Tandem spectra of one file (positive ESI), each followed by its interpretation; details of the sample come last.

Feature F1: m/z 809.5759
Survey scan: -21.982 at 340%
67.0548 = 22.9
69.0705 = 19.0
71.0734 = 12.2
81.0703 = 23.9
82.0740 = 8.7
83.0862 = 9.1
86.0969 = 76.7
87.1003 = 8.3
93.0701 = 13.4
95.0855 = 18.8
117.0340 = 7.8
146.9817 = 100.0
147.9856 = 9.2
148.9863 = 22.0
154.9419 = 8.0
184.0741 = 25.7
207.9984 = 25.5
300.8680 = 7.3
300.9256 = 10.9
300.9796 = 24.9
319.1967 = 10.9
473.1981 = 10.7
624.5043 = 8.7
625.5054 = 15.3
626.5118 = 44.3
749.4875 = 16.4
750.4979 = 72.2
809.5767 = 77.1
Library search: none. Formula: undetermined. By mass alone: 95.0855 C7H11+, 93.0701 C7H9+, 86.0969 C5H12N+, 83.0862 C6H11+, 81.0703 C6H9+, 69.0705 C5H9+, 67.0548 C5H7+. Elutes at 566 s. Energy setting: 40.

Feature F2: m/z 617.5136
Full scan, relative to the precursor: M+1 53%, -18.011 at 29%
55.0550 = 12.5 C4H7+
57.0706 = 6.3 C4H9+
67.0549 = 25.5 C5H7+
69.0705 = 14.4 C5H9+
79.0548 = 15.6 C6H7+
81.0705 = 33.6 C6H9+
83.0860 = 10.2 C6H11+
91.0548 = 6.5 C7H7+
93.0703 = 19.7 C7H9+
95.0860 = 29.9 C7H11+
97.1017 = 7.0 C7H13+
105.0703 = 10.7 C8H9+
107.0859 = 12.1 C8H11+
109.1016 = 11.6 C8H13+
119.0857 = 11.7 C9H11+
121.1014 = 12.6 C9H13+
123.1169 = 6.5 C9H15+
131.0858 = 7.8 C10H11+
133.1015 = 7.0 C10H13+
135.1169 = 7.3 C10H15+
145.1011 = 4.6 C11H13+
147.1166 = 4.9 C11H15+
149.1322 = 5.7 C11H17+
214.0074 = 13.3
286.9904 = 10.2
337.2727 = 4.4
599.5031 = 10.1 C39H67O4+ (H2O lost)
617.5132 = 100.0 precursor
Ion formula probably C39H69O5+. Elutes at 567 s. Energy setting: 40.

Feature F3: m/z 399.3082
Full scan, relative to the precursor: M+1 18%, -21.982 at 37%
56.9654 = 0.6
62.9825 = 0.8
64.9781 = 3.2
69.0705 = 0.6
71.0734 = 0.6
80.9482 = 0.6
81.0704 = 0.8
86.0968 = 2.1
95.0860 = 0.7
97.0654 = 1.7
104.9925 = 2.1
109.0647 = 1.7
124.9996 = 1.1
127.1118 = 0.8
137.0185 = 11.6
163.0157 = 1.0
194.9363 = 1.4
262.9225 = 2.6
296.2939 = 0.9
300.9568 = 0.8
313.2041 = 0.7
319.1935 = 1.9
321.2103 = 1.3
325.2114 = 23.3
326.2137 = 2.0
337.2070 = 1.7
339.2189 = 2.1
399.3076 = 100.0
Ion formula probably C27H41O2+. What was isolated is the M+2 isotope of that ion. Elutes at 567 s. Energy setting: 40.

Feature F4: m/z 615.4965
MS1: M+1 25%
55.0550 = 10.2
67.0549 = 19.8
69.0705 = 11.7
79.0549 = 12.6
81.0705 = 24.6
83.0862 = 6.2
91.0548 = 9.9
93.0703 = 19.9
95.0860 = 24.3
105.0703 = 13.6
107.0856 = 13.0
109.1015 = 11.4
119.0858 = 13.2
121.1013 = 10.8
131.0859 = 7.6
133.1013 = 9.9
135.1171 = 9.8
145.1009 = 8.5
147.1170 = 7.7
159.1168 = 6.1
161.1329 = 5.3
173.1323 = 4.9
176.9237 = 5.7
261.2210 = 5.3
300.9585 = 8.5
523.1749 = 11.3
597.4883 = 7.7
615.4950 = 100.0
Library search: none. Tentative formulas, best first: C39H67O5+ (score 0.78, explains 91%); C34H67N2O7+ (score 0.17, explains 91%). Top candidate: [M+H]+ of C39H66O5. Under C39H67O5+: assigned ions: 597.4883 C39H65O4+, 261.2210 C18H29O+, 173.1323 C13H17+, 161.1329 C12H17+, 159.1168 C12H15+, 147.1170 C11H15+, 145.1009 C11H13+, 135.1171 C10H15+, 133.1013 C10H13+, 131.0859 C10H11+, 121.1013 C9H13+, 119.0858 C9H11+, 109.1015 C8H13+, 107.0856 C8H11+, 105.0703 C8H9+, 95.0860 C7H11+, 93.0703 C7H9+, 91.0548 C7H7+, 83.0862 C6H11+, 81.0705 C6H9+, 79.0549 C6H7+, 69.0705 C5H9+, 67.0549 C5H7+, 55.0550 C4H7+. Neutral losses: H2O to 597.4883. Elutes at 563 s. Energy setting: 40.

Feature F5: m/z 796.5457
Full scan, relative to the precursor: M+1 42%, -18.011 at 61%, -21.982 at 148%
67.0550 = 4.8 C5H7+
69.0704 = 3.4
71.0737 = 10.3
79.0549 = 4.3 C6H7+
81.0703 = 9.0 C6H9+
86.0970 = 57.7 C5H12N+
92.0942 = 2.7
93.0702 = 4.0
95.0861 = 6.5 C7H11+
124.9996 = 19.1
132.0763 = 2.8
146.9818 = 33.1 C2H5NaO4P+
149.1319 = 2.9
184.0735 = 100.0
198.0901 = 5.0
271.1118 = 2.8
300.9596 = 18.1
395.4809 = 3.1
613.4797 = 39.7
737.4749 = 31.5 C39H71NaO9P+ (C3H9N lost)
Ion formula probably C42H80NNaO9P+. Likely class: Glycerophospholipids. Elutes at 566 s. Energy setting: 40.

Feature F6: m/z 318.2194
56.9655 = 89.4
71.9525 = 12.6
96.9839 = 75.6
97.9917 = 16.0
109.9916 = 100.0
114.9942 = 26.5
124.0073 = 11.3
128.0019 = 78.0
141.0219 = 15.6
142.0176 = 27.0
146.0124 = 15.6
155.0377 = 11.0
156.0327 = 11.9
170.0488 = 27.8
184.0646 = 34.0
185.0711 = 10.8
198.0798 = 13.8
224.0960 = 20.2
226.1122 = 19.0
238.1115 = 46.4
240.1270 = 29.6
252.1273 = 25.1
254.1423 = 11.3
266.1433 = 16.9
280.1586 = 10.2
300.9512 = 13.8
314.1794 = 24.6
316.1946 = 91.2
Likely calcium adduct ion: CaC14H34N2O3+. The spectrum may be mixed. Elutes at 564 s. Energy setting: 40.

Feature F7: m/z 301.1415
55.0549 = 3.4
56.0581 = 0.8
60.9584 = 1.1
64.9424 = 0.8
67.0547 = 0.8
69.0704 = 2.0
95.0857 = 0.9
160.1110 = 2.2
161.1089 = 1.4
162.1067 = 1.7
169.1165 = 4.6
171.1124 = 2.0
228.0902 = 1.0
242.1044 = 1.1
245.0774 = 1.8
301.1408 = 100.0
Ion formula probably C16H22NaO4+. A better scan would help confirm this. Elutes at 564 s. Energy setting: 40.

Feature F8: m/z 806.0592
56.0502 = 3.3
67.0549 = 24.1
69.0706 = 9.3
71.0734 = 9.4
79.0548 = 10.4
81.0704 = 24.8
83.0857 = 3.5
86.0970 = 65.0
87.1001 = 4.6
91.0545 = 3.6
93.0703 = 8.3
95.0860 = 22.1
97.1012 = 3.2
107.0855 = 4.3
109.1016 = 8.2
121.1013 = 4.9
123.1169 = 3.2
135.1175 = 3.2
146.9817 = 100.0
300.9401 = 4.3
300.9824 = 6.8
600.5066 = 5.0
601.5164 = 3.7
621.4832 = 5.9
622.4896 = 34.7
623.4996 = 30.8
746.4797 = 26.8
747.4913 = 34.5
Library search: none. Formula: undetermined. By mass alone: 109.1016 C8H13+, 95.0860 C7H11+, 93.0703 C7H9+, 86.0970 C5H12N+, 81.0704 C6H9+, 79.0548 C6H7+, 69.0706 C5H9+, 67.0549 C5H7+. Commonly read as 86.0970 (leucine or isoleucine immonium), though other structures fit. The spectrum may be mixed. Elutes at 566 s. Energy setting: 40.

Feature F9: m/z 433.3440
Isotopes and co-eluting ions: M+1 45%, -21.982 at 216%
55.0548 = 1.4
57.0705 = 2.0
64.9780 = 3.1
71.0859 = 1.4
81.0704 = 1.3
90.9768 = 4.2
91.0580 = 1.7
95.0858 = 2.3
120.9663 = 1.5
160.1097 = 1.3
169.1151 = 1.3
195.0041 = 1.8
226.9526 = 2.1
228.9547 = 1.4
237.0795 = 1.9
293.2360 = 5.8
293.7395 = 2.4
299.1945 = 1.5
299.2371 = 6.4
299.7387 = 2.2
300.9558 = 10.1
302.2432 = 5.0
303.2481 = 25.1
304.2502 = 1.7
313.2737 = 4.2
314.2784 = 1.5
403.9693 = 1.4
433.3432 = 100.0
Ion formula probably C29H46NaO+. Another ion of the same compound would help confirm this. Elutes at 566 s. Energy setting: 40.

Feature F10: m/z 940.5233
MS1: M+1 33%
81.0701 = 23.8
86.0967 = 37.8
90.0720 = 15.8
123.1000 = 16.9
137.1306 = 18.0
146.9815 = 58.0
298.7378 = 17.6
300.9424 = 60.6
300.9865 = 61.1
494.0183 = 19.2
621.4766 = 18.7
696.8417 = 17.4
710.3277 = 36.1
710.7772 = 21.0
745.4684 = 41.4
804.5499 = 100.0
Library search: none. Formula: undetermined. By mass alone: 86.0967 C5H12N+, 81.0701 C6H9+. Commonly read as 86.0967 (leucine or isoleucine immonium), though other structures fit. Elutes at 566 s. Energy setting: 40.

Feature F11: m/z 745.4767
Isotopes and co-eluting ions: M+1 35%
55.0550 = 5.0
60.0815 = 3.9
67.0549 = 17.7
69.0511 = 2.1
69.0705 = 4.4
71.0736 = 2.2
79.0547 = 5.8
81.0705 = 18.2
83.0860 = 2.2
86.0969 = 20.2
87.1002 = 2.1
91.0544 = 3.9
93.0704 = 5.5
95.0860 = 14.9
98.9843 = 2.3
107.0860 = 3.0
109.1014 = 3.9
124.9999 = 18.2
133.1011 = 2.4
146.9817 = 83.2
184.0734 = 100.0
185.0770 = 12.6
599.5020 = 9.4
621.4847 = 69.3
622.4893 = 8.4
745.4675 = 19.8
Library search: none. Formula: undetermined. By mass alone: 95.0860 C7H11+, 93.0704 C7H9+, 86.0969 C5H12N+, 81.0705 C6H9+, 79.0547 C6H7+, 67.0549 C5H7+. Elutes at 563 s. Energy setting: 40.

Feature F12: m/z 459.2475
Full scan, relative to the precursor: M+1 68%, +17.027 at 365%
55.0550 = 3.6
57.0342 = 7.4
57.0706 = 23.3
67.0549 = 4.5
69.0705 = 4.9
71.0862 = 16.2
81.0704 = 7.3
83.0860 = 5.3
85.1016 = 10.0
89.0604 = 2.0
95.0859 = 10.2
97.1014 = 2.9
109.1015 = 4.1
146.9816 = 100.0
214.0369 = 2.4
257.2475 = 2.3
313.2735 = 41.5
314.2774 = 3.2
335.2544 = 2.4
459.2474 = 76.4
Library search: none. Formula: undetermined. By mass alone: 95.0859 C7H11+, 85.1016 C6H13+, 83.0860 C6H11+, 81.0704 C6H9+, 71.0862 C5H11+, 57.0706 C4H9+, 57.0342 C3H5O+. Elutes at 562 s. Energy setting: 40.

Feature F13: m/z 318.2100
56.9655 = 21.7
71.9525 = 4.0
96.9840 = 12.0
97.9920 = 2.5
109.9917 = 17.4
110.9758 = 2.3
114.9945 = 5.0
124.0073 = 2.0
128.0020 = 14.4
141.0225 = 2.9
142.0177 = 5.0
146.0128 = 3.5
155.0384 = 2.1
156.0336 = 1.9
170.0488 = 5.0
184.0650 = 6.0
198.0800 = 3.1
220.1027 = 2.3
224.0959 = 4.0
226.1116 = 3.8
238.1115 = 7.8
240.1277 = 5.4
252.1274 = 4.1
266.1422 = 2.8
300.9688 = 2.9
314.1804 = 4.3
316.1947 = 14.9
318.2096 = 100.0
Likely calcium adduct ion: CaC18H32NO+. The spectrum may be mixed. Elutes at 565 s. Energy setting: 40.

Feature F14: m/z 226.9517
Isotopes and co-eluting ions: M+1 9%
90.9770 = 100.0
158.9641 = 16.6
Likely salt cluster ion: C3HO4F3Na3+. Elutes at 563 s. Energy setting: 40.

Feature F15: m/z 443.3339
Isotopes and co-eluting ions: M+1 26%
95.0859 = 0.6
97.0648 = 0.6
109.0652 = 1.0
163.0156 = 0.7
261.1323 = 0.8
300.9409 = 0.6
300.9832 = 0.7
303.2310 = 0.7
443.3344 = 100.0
Ion formula probably C29H45O3+. What was isolated is the M+2 isotope of that ion. Elutes at 561 s. Energy setting: 40.

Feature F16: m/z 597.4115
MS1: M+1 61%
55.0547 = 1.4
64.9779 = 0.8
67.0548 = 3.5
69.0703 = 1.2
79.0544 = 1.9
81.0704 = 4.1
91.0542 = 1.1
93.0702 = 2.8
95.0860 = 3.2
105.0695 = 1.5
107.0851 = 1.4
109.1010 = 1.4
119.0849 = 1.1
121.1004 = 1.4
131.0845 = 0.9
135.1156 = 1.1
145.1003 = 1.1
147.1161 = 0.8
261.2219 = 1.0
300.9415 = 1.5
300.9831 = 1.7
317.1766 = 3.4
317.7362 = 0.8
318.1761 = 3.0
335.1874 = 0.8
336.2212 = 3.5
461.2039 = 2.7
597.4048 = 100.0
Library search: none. Formula: undetermined. By mass alone: 109.1010 C8H13+, 107.0851 C8H11+, 105.0695 C8H9+, 95.0860 C7H11+, 93.0702 C7H9+, 91.0542 C7H7+, 81.0704 C6H9+, 79.0544 C6H7+, 69.0703 C5H9+, 67.0548 C5H7+, 55.0547 C4H7+. Commonly read as 91.0542 (benzyl or tropylium), though other structures fit. Elutes at 565 s. Energy setting: 40.

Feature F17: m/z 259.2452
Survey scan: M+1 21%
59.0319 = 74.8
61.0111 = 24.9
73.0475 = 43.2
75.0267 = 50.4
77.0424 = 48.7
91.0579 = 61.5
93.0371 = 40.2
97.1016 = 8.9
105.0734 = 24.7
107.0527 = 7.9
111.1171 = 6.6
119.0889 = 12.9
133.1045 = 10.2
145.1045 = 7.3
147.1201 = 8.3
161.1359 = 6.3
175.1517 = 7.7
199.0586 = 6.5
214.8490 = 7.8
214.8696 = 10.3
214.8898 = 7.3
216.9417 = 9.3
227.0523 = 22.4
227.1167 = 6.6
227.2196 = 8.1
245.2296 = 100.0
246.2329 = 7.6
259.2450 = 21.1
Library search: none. Formula: undetermined. Elutes at 567 s. Energy setting: 40.

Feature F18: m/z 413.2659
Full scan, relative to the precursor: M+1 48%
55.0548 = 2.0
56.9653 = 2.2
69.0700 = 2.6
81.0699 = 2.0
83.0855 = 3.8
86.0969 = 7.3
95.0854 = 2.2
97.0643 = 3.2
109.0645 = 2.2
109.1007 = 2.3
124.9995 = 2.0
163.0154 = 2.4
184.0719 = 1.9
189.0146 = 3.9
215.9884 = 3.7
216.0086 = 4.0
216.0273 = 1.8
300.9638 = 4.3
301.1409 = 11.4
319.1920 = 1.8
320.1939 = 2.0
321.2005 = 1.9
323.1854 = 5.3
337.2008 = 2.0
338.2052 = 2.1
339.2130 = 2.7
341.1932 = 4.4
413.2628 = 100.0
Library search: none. Formula: undetermined. By mass alone: 109.1007 C8H13+, 95.0854 C7H11+, 86.0969 C5H12N+, 83.0855 C6H11+, 81.0699 C6H9+, 69.0700 C5H9+, 55.0548 C4H7+. Elutes at 567 s. Energy setting: 40.

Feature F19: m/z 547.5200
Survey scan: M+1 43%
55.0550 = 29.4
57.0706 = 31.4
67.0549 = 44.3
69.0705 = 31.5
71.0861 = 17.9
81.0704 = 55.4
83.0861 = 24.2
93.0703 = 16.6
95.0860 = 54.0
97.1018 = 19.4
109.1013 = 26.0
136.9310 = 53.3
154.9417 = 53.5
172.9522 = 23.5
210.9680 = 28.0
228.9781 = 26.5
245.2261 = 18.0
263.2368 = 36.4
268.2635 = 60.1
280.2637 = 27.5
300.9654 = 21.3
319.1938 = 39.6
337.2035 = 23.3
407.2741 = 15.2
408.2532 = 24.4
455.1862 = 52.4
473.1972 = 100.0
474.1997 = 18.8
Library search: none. Formula: undetermined. By mass alone: 109.1013 C8H13+, 97.1018 C7H13+, 95.0860 C7H11+, 93.0703 C7H9+, 83.0861 C6H11+, 81.0704 C6H9+, 71.0861 C5H11+, 69.0705 C5H9+, 67.0549 C5H7+, 57.0706 C4H9+, 55.0550 C4H7+. Elutes at 565 s. Energy setting: 40.

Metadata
Sample origin: Triticum aestivum
Mass spectrometer: Thermo Q Exactive HF-X Orbitrap
Sample metadata: extract: 80% methanol; method: positive polarity, C18; material: grain; strain: Zhengmai 7698; sample source: wheat grains; cultivar: ZM7698
Data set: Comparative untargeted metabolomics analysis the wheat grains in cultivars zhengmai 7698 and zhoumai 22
